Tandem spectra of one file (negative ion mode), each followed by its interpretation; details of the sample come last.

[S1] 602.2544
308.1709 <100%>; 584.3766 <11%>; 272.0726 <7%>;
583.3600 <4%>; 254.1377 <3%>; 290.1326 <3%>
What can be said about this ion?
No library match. Formula candidates: C30H40N3O8S- (score 0.10, explains 68%). RT = 58.2 min CE 35.

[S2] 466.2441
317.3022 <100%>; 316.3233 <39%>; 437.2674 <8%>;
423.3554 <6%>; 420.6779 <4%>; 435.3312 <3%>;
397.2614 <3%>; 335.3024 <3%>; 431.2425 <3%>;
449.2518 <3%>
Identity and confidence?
Best ion formula, uncertain: C24H36NO8-. A better scan would help confirm this. Much of the strong signal is not assigned to this ion. RT = 59.1 min CE 35.

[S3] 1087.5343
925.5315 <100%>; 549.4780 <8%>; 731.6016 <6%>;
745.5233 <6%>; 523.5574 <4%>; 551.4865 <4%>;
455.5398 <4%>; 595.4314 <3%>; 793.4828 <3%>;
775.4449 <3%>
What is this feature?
Best ion formula, uncertain: C53H83O23-. Another ion of the same compound would help confirm this. RT = 56.1 min CE 35.

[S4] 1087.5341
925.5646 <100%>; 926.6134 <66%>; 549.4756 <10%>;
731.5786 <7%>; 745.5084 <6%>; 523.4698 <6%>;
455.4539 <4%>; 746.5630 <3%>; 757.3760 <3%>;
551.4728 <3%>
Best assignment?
Best ion formula, uncertain: C53H83O23-. Another ion of the same compound would help confirm this. Much of the strong signal is not assigned to this ion. RT = 56.1 min CE 35.

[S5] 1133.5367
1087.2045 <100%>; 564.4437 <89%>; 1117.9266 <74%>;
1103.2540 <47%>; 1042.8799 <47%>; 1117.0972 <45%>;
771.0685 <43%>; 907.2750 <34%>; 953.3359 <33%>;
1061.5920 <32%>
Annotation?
Best ion formula, uncertain: C54H85O25-. A better scan would help confirm this. Much of the strong signal is not assigned to this ion. RT = 56.2 min CE 35.

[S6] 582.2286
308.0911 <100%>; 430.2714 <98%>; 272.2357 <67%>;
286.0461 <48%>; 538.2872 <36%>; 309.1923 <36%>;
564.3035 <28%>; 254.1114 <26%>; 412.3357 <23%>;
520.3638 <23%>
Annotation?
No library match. Formula: undetermined. RT = 58.0 min CE 35.

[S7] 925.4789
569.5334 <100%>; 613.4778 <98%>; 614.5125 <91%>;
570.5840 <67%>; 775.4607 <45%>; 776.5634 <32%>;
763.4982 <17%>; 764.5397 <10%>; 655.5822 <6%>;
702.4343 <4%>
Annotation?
Best ion formula, uncertain: C47H73O18-. RT = 58.1 min CE 35.

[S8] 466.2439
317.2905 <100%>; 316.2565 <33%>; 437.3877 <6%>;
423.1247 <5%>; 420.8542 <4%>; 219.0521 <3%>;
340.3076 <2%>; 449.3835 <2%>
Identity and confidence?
Best ion formula, uncertain: C24H36NO8-. A better scan would help confirm this. Much of the strong signal is not assigned to this ion. RT = 59.1 min CE 35.

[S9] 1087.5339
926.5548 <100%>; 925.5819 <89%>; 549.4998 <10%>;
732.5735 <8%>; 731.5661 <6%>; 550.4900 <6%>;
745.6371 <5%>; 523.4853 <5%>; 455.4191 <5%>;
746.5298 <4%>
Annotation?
Best ion formula, uncertain: C53H83O23-. Another ion of the same compound would help confirm this. RT = 56.0 min CE 35.

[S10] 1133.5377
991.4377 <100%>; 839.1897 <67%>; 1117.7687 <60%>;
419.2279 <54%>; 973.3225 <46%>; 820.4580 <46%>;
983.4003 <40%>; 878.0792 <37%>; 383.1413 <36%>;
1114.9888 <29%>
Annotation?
Best ion formula, uncertain: C54H85O25-. Much of the strong signal is not assigned to this ion. RT = 56.1 min CE 35.

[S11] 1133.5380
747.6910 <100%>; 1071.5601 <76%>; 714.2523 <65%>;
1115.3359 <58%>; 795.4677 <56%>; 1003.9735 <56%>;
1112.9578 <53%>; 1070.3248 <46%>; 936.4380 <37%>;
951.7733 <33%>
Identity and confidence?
Best ion formula, uncertain: C54H85O25-. A better scan would help confirm this. Much of the strong signal is not assigned to this ion. RT = 56.1 min CE 35.

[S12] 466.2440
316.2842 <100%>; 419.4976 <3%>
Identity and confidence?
Best ion formula, uncertain: C24H36NO8-. A better scan would help confirm this. Much of the strong signal is not assigned to this ion. RT = 59.0 min CE 35.

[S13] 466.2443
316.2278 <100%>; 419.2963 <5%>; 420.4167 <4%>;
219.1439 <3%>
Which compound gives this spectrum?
Best ion formula, uncertain: C24H36NO8-. RT = 59.0 min CE 35.
Peaks: 316.2278 = C20H30NO2-

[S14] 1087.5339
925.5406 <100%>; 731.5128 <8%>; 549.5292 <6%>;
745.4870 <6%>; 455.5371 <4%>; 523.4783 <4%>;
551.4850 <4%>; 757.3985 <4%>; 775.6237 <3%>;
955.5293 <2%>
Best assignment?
Best ion formula, uncertain: C53H83O23-. Another ion of the same compound would help confirm this. RT = 56.0 min CE 35.

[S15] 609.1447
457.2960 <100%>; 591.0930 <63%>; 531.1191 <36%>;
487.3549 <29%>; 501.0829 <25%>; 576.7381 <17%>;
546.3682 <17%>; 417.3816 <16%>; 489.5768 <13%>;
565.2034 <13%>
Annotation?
Best ion formula, uncertain: C27H29O16-. Much of the strong signal is not assigned to this ion. RT = 56.4 min CE 35.

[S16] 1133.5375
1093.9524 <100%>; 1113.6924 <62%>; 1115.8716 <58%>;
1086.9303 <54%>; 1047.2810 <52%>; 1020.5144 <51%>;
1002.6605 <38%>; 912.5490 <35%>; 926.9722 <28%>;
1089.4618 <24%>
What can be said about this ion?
Best ion formula, uncertain: C54H85O25-. A better scan would help confirm this. Much of the strong signal is not assigned to this ion. RT = 56.1 min CE 35.

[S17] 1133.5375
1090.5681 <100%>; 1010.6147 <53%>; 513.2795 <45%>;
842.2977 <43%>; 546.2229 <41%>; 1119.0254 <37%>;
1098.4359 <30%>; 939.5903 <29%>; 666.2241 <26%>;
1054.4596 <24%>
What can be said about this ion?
Best ion formula, uncertain: C54H85O25-. Much of the strong signal is not assigned to this ion. RT = 56.1 min CE 35.

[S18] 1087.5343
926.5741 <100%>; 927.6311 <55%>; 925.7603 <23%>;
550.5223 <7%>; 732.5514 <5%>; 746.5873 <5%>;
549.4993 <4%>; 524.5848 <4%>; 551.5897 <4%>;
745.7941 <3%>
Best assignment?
Best ion formula, uncertain: C53H83O23-. Another ion of the same compound would help confirm this. Much of the strong signal is not assigned to this ion. RT = 56.1 min CE 35.

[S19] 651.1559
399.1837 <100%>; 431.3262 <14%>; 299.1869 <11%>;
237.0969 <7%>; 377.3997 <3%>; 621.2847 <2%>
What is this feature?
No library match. Formula candidates: C23H32N4O16P- (score 0.10, explains 71%). RT = 56.3 min CE 35.

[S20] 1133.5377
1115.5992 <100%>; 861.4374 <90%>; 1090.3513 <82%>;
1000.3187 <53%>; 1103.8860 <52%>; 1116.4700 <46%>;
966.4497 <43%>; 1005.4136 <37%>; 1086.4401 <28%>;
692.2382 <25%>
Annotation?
Best ion formula, uncertain: C54H85O25-. Much of the strong signal is not assigned to this ion. RT = 56.1 min CE 35.

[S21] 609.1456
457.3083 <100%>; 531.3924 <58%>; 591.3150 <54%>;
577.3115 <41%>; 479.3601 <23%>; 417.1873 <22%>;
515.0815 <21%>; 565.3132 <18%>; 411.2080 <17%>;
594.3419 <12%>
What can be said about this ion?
Best ion formula, uncertain: C27H29O16-. A better scan would help confirm this. Much of the strong signal is not assigned to this ion. RT = 56.4 min CE 35.

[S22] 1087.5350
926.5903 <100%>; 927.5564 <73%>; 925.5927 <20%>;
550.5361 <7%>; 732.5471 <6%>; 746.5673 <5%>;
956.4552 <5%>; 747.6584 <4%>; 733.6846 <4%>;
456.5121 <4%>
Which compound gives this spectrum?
Best ion formula, uncertain: C53H83O23-. Another ion of the same compound would help confirm this. Much of the strong signal is not assigned to this ion. RT = 56.2 min CE 35.

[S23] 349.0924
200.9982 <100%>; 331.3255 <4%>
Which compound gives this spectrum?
Ion formula C17H17O8-; adduct and structure open. A better scan would help confirm this. RT = 57.9 min CE 35.

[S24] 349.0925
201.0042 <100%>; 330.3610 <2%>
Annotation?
Ion formula C17H17O8-; adduct and structure open. A better scan would help confirm this. RT = 57.8 min CE 35.
Structure candidates for C16H16O6 [M+HCOO]-, most likely first: 26% Oxypeucedanin, CC(C)(O)C(O)COc1c2ccoc2cc2oc(=O)ccc12 | 20% Heraclenol, CC(C)(O)C(O)COc1c2occc2cc2ccc(=O)oc12 | 54% something else
Peaks: 201.0042 = C7H5O7-

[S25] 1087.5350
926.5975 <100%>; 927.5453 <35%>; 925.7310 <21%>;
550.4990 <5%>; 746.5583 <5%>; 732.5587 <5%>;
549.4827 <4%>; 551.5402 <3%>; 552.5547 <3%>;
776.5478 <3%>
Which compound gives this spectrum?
Best ion formula, uncertain: C53H83O23-. Another ion of the same compound would help confirm this. Much of the strong signal is not assigned to this ion. RT = 56.2 min CE 35.

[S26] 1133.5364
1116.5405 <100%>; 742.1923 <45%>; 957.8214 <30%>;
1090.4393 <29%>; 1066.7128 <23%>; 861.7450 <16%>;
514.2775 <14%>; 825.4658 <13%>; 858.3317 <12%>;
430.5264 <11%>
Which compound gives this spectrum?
Best ion formula, uncertain: C54H85O25-. A better scan would help confirm this. RT = 56.1 min CE 35.

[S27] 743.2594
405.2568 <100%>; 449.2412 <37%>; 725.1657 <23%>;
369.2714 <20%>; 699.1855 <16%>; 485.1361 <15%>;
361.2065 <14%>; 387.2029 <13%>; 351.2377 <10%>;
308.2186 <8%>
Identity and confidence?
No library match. Formula candidates: C35H43N4O12S- (score 0.12, explains 71%). RT = 58.8 min CE 35.

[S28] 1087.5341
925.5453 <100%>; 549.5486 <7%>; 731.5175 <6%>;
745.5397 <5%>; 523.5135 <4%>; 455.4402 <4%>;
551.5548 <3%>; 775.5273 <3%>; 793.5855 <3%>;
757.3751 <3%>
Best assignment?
Best ion formula, uncertain: C53H83O23-. Another ion of the same compound would help confirm this. RT = 56.1 min CE 35.

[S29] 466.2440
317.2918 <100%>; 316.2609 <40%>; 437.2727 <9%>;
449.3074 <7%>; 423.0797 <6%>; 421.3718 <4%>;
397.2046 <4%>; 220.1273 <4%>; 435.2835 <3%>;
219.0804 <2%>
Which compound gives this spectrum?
Best ion formula, uncertain: C24H36NO8-. A better scan would help confirm this. Much of the strong signal is not assigned to this ion. RT = 59.1 min CE 35.

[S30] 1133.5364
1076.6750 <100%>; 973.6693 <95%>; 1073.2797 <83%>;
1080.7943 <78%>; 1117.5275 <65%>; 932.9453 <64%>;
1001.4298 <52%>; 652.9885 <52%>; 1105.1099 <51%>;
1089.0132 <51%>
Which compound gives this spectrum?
Best ion formula, uncertain: C54H85O25-. A better scan would help confirm this. Much of the strong signal is not assigned to this ion. RT = 56.2 min CE 35.

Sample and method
Listed for the study as a whole: Petroselinum crispum, blank sample
Acquired on: LTQ-FT (Thermo Fisher Scientific)
Sample: cultivar: Paramount; organism: Petroselinum crispum; treatment: cultivation shelf grown, 34S labeled; tissue: root
Study: LC-MS analysis of parsley
Accession: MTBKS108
